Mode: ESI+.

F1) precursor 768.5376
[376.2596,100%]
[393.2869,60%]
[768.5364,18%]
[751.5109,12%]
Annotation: Ion formula probably C42H70N7O6+. This ion alone may not settle the call. (p = 0.74). Elutes at 0.7 min.
Peak assignments: 768.5364: precursor; 751.5109: C42H67N6O6+; 393.2869: C21H37N4O3+; 376.2596: C21H34N3O3+

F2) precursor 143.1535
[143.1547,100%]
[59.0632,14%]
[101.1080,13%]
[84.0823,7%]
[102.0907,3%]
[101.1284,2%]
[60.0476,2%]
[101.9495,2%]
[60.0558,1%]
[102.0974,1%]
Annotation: Ion formula probably C8H19N2+. This ion alone may not settle the call. Elutes at 0.9 min.

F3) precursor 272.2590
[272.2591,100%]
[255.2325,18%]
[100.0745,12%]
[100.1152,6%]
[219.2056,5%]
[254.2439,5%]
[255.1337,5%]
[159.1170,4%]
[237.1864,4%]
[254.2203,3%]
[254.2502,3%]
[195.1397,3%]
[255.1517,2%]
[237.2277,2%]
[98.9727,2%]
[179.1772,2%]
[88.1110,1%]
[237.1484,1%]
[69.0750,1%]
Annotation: Composition C16H34NO2+; not identified further. A better scan would help confirm this. Elutes at 1.1 min.

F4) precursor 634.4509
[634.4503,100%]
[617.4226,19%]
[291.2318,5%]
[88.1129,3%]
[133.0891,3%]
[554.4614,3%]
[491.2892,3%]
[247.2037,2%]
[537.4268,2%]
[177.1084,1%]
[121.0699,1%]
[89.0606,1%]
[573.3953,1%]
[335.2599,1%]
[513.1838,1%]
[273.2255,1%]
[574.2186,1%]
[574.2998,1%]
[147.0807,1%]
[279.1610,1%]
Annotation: [M+NH4]+ of C33H60O10; best candidate, uncertain: Nonoxynol-9, CCCCCCCCCc1ccc(OCCOCCOCCOCCOCCOCCOCCOCCOCCO)cc1. Class: Phenol ethers. (p = 0.64). Elutes at 1.4 min.
Peak assignments: 634.4503: precursor; 617.4226: C33H61O10+; 491.2892: C24H43O10+; 335.2599: C21H35O3+; 291.2318: C19H31O2+; 89.0606: C4H9O2+
Candidates for C33H60O10 [M+NH4]+, with the chance of each: Nonoxynol-9, CCCCCCCCCc1ccc(OCCOCCOCCOCCOCCOCCOCCOCCOCCO)cc1: 0.64; CCC(C)CCC(CC)c1ccc(OCCOCCOCCOCCOCCOCCOCCOCCOCCO)cc1: 0.07; CCC(C)CC(C)(CC)c1ccc(OCCOCCOCCOCCOCCOCCOCCOCCOCCO)cc1: 0.06; CCCCCCC(C)(C)c1ccc(OCCOCCOCCOCCOCCOCCOCCOCCOCCO)cc1: 0.04; something else: 0.19

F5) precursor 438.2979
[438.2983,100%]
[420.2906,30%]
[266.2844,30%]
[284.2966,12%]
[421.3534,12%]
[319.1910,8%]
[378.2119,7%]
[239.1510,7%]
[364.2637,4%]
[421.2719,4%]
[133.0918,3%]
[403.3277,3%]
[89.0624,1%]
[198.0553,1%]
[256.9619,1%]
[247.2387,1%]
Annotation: Likely the lipid LPE O-16:1 (C21H44NO6P, [M+H]+). (p = 0.89). Elutes at 1.8 min.
Peak assignments: 438.2983: precursor; 421.2719: C21H42O6P+; 420.2906: C21H43NO5P+; 364.2637: C18H39NO4P+; 284.2966: C18H38NO+; 266.2844: C18H36N+

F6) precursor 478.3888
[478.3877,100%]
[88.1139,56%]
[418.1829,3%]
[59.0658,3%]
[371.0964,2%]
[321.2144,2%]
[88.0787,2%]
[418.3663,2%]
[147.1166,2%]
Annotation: Ion formula probably C29H52NO4+. A better scan would help confirm this. Elutes at 2.4 min.

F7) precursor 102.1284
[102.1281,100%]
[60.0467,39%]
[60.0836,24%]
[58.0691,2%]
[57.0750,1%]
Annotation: Ion formula probably C6H16N+. Elutes at 2.4 min.

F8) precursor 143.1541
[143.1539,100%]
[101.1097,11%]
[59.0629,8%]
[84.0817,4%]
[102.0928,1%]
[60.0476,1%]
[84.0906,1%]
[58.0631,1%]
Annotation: Ion formula probably C8H19N2+. This ion alone may not settle the call. Elutes at 2.4 min.

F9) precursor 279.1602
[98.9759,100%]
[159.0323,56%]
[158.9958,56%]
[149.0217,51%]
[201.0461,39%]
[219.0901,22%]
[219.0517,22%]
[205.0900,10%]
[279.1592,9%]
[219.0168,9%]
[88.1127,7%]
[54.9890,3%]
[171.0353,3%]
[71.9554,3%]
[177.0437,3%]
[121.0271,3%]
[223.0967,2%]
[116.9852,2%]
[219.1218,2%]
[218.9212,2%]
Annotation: Reads as calcium adduct ion (CaC10H27N2O4+). (p = 0.73). Elutes at 2.6 min.

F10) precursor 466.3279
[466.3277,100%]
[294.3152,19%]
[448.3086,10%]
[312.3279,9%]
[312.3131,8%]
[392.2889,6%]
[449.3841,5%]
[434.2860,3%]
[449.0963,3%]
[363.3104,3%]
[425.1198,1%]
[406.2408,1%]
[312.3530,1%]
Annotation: A weak lead: LPE O-18:1, C23H48NO6P, [M+H]+. Elutes at 2.6 min.

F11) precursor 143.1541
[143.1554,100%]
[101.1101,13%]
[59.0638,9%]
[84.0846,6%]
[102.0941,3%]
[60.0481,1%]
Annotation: Ion formula probably C8H19N2+. A better scan would help confirm this. Elutes at 2.8 min.

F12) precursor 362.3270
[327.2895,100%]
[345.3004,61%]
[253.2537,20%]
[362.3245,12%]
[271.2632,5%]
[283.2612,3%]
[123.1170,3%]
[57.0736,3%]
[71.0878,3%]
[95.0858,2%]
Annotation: Likely the lipid MG 17:0 (C20H40O4, [M+NH4]+). (p = 0.83). Elutes at 3.1 min.
Peak assignments: 362.3245: precursor; 345.3004: C20H41O4+; 327.2895: C20H39O3+; 271.2632: C17H35O2+; 253.2537: C17H33O+

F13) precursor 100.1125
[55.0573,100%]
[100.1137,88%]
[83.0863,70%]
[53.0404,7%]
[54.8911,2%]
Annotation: Composition C6H14N+; not identified further. Elutes at 3.1 min.

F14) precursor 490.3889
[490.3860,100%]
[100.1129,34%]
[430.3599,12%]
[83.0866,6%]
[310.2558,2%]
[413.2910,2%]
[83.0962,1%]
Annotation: Likely formula C30H51NO4 ([M+H]+, ion C30H52NO4+). Class: Steroids and steroid derivatives. (p = 0.77). Elutes at 3.1 min.
Peak assignments: 490.3860: precursor; 100.1129: C6H14N+; 83.0866: C6H11+

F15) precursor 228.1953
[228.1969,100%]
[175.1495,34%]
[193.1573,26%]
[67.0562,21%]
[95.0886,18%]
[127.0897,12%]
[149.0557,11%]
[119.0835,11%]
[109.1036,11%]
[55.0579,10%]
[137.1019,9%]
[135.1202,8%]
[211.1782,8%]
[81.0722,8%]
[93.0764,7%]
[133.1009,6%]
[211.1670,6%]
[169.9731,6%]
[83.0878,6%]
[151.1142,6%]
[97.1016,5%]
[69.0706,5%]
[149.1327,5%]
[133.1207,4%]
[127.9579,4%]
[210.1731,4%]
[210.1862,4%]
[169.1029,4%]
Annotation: Composition C13H26NO2+; not identified further. A better scan would help confirm this. Elutes at 3.3 min.

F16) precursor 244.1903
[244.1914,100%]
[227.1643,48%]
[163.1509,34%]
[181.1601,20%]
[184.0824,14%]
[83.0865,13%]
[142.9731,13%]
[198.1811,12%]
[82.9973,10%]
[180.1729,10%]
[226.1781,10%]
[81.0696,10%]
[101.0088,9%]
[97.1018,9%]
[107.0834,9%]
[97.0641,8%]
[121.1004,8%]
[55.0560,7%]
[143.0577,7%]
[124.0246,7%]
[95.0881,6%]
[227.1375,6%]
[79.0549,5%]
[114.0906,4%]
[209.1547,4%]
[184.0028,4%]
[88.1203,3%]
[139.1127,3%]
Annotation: Ion formula probably C13H26NO3+. A better scan would help confirm this. Elutes at 3.3 min.

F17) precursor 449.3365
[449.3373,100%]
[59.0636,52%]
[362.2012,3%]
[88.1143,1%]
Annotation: Composition C26H45N2O4+; not identified further. This ion alone may not settle the call. Elutes at 3.3 min.

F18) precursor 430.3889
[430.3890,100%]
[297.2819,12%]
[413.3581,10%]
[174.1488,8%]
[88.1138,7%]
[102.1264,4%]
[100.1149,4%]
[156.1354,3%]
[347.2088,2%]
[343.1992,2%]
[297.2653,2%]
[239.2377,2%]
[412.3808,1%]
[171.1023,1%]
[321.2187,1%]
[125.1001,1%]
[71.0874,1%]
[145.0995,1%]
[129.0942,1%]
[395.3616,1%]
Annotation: Composition C25H52NO4+; not identified further. A better scan would help confirm this. Elutes at 4.0 min.

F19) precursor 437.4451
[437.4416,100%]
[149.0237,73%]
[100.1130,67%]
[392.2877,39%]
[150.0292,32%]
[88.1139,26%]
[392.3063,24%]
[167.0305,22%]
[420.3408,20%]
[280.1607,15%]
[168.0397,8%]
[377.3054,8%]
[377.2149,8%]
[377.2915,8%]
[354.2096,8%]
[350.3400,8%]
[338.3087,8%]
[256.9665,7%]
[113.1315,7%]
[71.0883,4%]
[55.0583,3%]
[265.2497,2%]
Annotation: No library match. Formula: undetermined. Fragments with one fitting formula: 168.0397 C6H6N3O3+, 113.1315 C8H17+, 100.1130 C6H14N+. Elutes at 4.6 min.

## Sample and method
Run type: pooled QC
Study: Metabolomics Workbench ST000672 - GNPS - Diabetic Microvascular Plasma/Tissue Comparison (part II)
Keywords: Metabolomics Workbench, ST000672, MS analysis
